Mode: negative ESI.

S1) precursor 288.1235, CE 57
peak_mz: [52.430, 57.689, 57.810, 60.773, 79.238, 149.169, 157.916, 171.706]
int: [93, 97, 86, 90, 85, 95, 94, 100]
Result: Composition C11H19ClN5O2-; not identified further. This ion alone may not settle the call. Much of the strong signal is not assigned to this ion. Retention time: 2.2 min.

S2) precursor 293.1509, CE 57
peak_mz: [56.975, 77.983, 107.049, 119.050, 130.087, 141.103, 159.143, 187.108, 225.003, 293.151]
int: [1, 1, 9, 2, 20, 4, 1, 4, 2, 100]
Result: [M-H]- of C15H22N2O4; a weak lead is H-Tyr-Leu-OH, CC(C)CC(NC(=O)C(N)Cc1ccc(O)cc1)C(=O)O or something close to it. Estimated probability 0.54. Retention time: 2.2 min.
Chance of each structure for C15H22N2O4 [M-H]-: H-Tyr-Leu-OH, CC(C)CC(NC(=O)C(N)Cc1ccc(O)cc1)C(=O)O: 54%; H-Tyr-Ile-OH, CCC(C)C(NC(=O)C(N)Cc1ccc(O)cc1)C(=O)O: 34%; something else: 12%

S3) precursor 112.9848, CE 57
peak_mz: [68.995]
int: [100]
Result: Precursor loses CO2 to 68.995. Tentatively Trifluoroacetic acid, O=C(O)C(F)(F)F (C2HF3O2, [M-H]-). Estimated probability 0.60. Retention time: 2.2 min.
Chance of each structure for C2HF3O2 [M-H]-: Trifluoroacetic acid, O=C(O)C(F)(F)F: 60%; something else: 40%

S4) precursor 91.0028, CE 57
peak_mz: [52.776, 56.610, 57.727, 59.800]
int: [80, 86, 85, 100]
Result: Likely inorganic or metal-containing ion. A better scan would help confirm this. Estimated probability 0.67. Retention time: 2.3 min.

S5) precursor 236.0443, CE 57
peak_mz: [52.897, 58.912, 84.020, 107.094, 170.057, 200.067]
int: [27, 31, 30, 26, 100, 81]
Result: Precursor loses HCl to 200.067. Ion C7H11ClN3O4-, likely [M+Cl]- of C7H11N3O4; structure open. Estimated probability 0.76. Retention time: 2.3 min.

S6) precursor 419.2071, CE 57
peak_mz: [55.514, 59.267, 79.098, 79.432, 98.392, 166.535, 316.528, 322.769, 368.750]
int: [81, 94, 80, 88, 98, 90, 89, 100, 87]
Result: Composition C18H32ClN4O5-; not identified further. This ion alone may not settle the call. Much of the strong signal is not assigned to this ion. Retention time: 2.3 min.

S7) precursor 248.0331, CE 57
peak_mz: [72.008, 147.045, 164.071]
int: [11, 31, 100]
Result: Fragments with one fitting formula: 72.008 C2H2NO2-. Tentative formulas, best first: C9H11ClNO5- (score 0.18, explains 89%). Retention time: 2.3 min.

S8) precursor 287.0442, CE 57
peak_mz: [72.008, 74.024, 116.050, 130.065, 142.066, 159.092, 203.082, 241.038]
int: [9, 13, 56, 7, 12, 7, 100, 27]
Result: Precursor loses CH2O2 to 241.038. Fragments with one fitting formula: 74.024 C2H4NO2-, 72.008 C2H2NO2-. Tentative formulas, best first: C11H12ClN2O5- (score 0.28, explains 97%). Retention time: 2.3 min.

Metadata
Acquired on: Thermo Q Exactive HF hybrid Orbitrap
This injection: run type: medium control; medium: Brain Heart Infusion; treatment: Nizatidine; material: bacterial growth medium; dose: 20 µM; sample source: bacterial growth media
Title: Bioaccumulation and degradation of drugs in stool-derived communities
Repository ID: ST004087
